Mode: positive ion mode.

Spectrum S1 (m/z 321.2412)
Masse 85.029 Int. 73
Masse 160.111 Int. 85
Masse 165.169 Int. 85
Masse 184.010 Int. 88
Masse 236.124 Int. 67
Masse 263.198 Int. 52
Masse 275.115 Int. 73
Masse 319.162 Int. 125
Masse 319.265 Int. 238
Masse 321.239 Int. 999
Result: Ion formula probably C18H34NaO3+. This ion alone may not settle the call. Observed at 422 s.

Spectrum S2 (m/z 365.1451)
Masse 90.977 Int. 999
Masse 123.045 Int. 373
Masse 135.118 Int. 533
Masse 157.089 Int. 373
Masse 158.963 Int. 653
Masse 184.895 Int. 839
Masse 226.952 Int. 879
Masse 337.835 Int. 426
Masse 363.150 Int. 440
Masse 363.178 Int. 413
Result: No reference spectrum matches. No formula scored well. Fragments with one fitting formula: 135.118 C10H15+, 123.045 C7H7O2+. Observed at 571 s.

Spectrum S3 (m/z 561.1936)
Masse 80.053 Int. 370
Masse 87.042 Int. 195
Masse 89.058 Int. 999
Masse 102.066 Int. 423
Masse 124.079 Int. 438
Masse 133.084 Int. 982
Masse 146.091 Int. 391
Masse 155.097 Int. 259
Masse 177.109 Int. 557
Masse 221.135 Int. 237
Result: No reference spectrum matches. No formula scored well. Fragments with one fitting formula: 146.091 C5H12N3O2+. Observed at 263 s.

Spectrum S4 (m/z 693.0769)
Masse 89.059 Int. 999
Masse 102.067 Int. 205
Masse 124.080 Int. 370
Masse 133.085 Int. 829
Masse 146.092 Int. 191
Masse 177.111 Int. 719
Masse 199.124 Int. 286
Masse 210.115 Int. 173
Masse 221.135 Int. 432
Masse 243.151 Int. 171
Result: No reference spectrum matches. No formula scored well. Fragments with one fitting formula: 89.059 C4H9O2+. Possible markers: 89.059 (polyethylene glycol unit). Observed at 266 s.

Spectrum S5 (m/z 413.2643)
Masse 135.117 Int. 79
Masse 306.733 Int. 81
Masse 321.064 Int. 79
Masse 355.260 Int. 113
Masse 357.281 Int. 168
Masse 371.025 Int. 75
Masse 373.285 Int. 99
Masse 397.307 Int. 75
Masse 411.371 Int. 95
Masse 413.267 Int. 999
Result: Ion formula probably C24H38NaO4+. This scan alone may not settle the call. Observed at 319 s.

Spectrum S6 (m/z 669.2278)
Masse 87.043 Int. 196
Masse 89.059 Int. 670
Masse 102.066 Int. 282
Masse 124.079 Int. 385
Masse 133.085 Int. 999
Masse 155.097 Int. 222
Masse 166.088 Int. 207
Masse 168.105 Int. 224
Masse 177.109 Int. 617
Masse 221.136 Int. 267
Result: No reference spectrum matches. No formula scored well. Fragments with one fitting formula: 166.088 C9H12NO2+, 102.066 C3H8N3O+, 89.059 C4H9O2+, 87.043 C4H7O2+. Possible markers: 89.059 (polyethylene glycol unit). Observed at 263 s.

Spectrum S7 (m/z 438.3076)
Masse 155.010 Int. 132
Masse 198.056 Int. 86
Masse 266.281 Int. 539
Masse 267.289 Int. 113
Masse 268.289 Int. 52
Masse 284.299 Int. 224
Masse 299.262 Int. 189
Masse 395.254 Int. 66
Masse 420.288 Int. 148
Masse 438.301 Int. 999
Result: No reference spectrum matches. No formula scored well. Observed at 374 s.

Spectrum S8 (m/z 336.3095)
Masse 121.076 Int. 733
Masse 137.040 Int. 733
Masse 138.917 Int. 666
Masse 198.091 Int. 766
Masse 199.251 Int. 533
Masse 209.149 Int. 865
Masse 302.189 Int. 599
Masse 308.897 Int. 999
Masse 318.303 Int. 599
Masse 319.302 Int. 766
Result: Ion formula probably C21H39N2O+. The selected precursor is its M+1 isotope peak. Observed at 470 s.

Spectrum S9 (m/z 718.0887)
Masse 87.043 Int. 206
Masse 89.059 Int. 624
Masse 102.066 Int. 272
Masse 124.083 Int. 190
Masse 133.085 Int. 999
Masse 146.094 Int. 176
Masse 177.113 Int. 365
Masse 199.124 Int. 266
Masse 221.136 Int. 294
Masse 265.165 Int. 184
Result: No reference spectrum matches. No formula scored well. Fragments with one fitting formula: 89.059 C4H9O2+, 87.043 C4H7O2+. Possible markers: 89.059 (polyethylene glycol unit). Observed at 266 s.

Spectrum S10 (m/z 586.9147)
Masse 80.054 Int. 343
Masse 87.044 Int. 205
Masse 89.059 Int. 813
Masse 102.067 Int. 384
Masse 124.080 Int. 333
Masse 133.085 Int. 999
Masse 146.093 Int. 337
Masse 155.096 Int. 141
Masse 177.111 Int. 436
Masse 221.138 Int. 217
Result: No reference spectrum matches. No formula scored well. Fragments with one fitting formula: 89.059 C4H9O2+, 87.044 C4H7O2+. Possible markers: 89.059 (polyethylene glycol unit). Observed at 265 s.

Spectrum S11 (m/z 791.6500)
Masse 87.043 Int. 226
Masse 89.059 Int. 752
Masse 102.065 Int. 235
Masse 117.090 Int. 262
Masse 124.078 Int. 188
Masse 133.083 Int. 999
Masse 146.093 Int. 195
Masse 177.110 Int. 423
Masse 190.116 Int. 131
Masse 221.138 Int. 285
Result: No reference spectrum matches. No formula scored well. Fragments with one fitting formula: 102.065 C3H8N3O+, 89.059 C4H9O2+. Possible markers: 89.059 (polyethylene glycol unit). Observed at 263 s.

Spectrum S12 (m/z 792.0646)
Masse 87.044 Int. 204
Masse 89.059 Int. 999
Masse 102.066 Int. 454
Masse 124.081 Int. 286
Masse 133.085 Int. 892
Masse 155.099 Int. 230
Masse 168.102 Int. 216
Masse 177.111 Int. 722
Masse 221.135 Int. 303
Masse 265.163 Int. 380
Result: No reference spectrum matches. No formula scored well. Fragments with one fitting formula: 89.059 C4H9O2+, 87.044 C4H7O2+. Possible markers: 89.059 (polyethylene glycol unit). Observed at 264 s.

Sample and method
Sample origin: Homo sapiens
MS platform: impact
Clinical group: healthy
Time: day 18
Extract: ethanol-water (9:1)
Material: feces
Method: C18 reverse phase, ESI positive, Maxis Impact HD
Study: Malawi Legume Study
Keywords: Stool, metabolomics
Repository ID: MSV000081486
